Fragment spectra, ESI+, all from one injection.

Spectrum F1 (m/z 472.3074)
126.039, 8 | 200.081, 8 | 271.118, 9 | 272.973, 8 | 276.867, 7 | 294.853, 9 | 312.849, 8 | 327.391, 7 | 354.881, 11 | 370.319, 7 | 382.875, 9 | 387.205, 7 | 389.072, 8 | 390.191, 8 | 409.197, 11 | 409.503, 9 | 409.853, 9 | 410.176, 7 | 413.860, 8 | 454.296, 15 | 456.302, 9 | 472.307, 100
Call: Best ion formula, uncertain: C26H43NNaO5+. This ion alone may not settle the call. Retention 5.2 min.

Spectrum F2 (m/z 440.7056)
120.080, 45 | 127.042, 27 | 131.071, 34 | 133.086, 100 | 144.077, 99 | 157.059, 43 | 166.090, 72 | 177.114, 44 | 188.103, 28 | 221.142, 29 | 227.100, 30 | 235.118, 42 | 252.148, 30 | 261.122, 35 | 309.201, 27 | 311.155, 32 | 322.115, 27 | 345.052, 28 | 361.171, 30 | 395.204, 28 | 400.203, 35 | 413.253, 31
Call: Not annotated. Retention 3.7 min.

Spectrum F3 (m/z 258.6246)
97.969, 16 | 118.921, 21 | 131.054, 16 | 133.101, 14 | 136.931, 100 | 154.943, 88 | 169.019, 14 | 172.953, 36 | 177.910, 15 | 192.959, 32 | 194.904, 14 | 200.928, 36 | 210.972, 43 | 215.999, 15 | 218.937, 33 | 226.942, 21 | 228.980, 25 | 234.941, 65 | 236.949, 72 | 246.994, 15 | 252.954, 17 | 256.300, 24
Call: Reads as inorganic or metal-containing ion. Estimated probability 0.65. Retention 6.0 min.

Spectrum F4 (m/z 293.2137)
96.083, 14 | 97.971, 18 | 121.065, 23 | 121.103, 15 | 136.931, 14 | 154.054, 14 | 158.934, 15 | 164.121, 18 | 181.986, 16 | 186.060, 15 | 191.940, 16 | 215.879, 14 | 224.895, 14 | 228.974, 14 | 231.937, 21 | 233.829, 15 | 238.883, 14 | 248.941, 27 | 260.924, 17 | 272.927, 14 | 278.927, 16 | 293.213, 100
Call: Best ion formula, uncertain: C18H29O3+. Much of the strong signal is not assigned to this ion. Retention 6.1 min.

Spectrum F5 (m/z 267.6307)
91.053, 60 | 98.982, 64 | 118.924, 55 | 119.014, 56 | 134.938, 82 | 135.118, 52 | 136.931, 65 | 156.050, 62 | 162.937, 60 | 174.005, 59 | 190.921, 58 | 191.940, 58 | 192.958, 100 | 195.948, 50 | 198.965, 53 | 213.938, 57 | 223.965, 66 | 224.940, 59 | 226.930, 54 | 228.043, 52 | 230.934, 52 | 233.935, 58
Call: Reads as inorganic or metal-containing ion. Estimated probability 0.65. Retention 6.0 min.

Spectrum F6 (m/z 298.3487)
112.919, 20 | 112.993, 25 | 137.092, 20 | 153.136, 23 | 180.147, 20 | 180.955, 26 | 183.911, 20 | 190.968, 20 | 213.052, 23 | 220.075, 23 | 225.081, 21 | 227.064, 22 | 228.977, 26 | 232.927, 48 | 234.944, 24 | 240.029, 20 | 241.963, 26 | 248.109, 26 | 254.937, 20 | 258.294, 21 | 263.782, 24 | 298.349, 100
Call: Best ion formula, uncertain: C20H44N+. Much of the strong signal is not assigned to this ion. Retention 6.5 min.

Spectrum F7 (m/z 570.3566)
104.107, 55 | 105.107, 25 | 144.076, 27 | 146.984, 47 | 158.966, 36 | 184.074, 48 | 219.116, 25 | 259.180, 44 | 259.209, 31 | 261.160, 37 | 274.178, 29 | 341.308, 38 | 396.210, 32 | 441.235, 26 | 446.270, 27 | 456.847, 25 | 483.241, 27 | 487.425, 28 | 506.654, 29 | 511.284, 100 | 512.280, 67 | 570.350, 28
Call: Best ion formula, uncertain: C28H54NNaO7P+. Likely class: Glycerophospholipids. Estimated probability 0.60. Retention 6.6 min.
Assigned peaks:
  104.107 C5H14NO+
  261.160 C11H27NaO3P+
  274.178 C15H25NNaO2+
  341.308 C21H41O3+
  446.270 C22H41NO6P+ (C6H13NaO lost)
  511.284 C25H45NaO7P+ (C3H9N lost)
  512.280 C24H44NNaO7P+ (C4H10 lost)
  570.350 C28H54NNaO7P+ (precursor)

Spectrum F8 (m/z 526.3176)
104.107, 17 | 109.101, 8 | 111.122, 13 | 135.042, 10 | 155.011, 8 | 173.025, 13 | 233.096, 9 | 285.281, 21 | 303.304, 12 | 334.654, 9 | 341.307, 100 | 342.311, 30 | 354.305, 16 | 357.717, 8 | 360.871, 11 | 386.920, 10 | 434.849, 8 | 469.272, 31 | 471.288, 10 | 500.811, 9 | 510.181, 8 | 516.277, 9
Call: Probably LPS 18:0, C24H48NO9P, as [M+H]+. Estimated probability 0.75. Retention 6.6 min.
Assigned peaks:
  104.107 C5H14NO+
  109.101 C8H13+
  155.011 C3H8O5P+
  233.096 C10H18O4P+
  285.281 C18H37O2+
  341.307 C21H41O3+ (C3H8NO6P lost)

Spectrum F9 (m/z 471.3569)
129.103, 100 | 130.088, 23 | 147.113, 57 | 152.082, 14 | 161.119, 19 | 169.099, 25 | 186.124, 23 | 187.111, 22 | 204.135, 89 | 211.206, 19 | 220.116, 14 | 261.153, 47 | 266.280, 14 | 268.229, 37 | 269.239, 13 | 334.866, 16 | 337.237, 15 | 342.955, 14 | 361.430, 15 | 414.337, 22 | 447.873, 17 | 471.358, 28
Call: Unassigned. Retention 5.3 min.

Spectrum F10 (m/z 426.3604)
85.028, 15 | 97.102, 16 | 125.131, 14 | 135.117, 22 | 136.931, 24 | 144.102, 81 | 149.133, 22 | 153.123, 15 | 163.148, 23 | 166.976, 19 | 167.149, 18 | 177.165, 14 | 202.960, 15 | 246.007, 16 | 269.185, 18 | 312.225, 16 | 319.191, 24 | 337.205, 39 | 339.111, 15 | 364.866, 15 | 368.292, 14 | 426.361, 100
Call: Best ion formula, uncertain: C25H48NO4+. Much of the strong signal is not assigned to this ion. Retention 6.6 min.

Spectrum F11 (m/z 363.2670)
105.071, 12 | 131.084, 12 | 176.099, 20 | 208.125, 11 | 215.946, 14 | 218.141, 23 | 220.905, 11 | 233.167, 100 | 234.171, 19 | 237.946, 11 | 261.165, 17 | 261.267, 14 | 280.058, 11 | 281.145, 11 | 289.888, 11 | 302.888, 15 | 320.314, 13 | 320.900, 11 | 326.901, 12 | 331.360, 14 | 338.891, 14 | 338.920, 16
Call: Best ion formula, uncertain: C21H35N2O3+. Much of the strong signal is not assigned to this ion. Retention 5.2 min.

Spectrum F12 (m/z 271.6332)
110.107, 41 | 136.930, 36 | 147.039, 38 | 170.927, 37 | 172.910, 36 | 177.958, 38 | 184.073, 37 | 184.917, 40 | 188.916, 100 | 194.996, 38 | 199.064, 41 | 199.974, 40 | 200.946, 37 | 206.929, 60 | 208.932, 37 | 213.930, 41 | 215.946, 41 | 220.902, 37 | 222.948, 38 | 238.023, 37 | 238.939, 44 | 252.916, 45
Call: Reads as inorganic or metal-containing ion. Estimated probability 0.65. Retention 6.2 min.

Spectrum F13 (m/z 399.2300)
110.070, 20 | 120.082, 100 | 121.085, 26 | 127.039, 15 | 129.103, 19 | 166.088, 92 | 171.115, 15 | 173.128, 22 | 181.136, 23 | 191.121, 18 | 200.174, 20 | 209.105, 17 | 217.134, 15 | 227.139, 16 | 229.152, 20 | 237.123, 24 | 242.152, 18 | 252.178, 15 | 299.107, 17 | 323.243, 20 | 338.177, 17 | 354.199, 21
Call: Not annotated. Retention 3.5 min.

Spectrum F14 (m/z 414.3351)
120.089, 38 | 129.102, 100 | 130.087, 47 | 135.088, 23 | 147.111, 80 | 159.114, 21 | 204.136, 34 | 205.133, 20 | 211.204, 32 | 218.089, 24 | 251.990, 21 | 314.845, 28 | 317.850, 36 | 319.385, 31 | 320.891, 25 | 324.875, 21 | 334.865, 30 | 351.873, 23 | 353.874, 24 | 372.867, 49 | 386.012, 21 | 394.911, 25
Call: Not annotated. Retention 5.4 min.

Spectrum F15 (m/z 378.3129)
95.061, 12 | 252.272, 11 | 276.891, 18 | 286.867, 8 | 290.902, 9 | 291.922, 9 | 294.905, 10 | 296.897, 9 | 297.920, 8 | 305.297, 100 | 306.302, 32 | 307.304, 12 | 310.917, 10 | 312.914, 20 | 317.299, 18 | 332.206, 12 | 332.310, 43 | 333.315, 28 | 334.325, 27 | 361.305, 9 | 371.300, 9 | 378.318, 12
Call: No confident match or formula. Retention 5.3 min.

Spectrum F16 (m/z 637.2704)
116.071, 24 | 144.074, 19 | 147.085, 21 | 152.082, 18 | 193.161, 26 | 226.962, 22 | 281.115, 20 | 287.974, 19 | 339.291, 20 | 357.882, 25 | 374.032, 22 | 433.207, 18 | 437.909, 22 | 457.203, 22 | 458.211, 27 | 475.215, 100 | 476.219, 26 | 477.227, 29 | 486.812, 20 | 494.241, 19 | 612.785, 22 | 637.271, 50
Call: Neutral losses: C6H10O5 to 475.215, C6H12O6 to 457.203. Retention 6.2 min.

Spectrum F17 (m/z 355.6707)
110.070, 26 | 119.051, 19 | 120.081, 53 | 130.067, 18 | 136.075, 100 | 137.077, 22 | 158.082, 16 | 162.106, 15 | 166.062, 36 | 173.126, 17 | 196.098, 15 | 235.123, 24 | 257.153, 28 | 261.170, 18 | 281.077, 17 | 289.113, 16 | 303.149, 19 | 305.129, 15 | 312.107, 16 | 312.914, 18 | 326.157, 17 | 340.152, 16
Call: Not annotated. Retention 3.6 min.

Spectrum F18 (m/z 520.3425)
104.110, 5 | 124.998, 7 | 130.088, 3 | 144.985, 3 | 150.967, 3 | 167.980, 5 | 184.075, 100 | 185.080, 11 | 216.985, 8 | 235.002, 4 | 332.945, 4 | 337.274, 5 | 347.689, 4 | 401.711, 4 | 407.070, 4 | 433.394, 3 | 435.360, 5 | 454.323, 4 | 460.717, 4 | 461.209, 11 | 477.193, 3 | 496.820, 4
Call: A weak lead: LPC 18:2, C26H50NO7P, [M+H]+. Estimated probability 0.58. Retention 6.0 min.
Assigned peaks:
  184.075 C5H15NO4P+
  337.274 C21H37O3+ (C5H14NO4P lost)

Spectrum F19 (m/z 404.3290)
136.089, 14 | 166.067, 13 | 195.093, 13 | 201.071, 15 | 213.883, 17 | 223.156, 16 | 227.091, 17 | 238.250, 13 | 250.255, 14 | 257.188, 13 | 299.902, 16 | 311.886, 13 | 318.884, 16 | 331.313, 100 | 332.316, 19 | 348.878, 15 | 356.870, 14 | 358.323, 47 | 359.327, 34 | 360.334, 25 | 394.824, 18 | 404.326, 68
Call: Neutral losses: CH2O2 to 358.323. Retention 5.5 min.

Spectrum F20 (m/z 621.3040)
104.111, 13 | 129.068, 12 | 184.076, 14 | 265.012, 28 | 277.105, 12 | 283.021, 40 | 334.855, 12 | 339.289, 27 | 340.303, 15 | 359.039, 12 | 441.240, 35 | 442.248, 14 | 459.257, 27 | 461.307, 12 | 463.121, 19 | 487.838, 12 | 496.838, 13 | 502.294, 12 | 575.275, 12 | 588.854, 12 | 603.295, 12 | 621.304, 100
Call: Candidate ion formulas, none certain: C29H46N2NaO11+ (score 0.17, explains 70%). Neutral losses: C6H12O6 to 441.240. Retention 6.2 min.

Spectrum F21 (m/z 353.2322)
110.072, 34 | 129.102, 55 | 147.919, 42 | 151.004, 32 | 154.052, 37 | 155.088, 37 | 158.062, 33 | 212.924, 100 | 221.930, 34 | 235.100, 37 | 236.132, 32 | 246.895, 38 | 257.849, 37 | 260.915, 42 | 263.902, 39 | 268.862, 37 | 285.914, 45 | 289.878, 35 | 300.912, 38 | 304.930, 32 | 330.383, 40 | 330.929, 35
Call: Not annotated. Retention 4.6 min.

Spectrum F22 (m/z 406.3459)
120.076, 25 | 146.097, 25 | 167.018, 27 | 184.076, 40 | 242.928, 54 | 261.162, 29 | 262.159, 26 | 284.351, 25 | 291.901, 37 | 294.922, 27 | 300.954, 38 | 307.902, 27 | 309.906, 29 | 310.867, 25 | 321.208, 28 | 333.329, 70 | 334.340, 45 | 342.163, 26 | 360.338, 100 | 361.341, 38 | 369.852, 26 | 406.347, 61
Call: Neutral losses: CH2O2 to 360.338. Retention 5.9 min.

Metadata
Sample origin: Homo sapiens
Instrument: maXis
Preparation in this study: Mucus samples analysed by UPLC-MS/MS on a maXis QTOF instrument.
Material: sinus mucus
Title: CF sinusitis samples
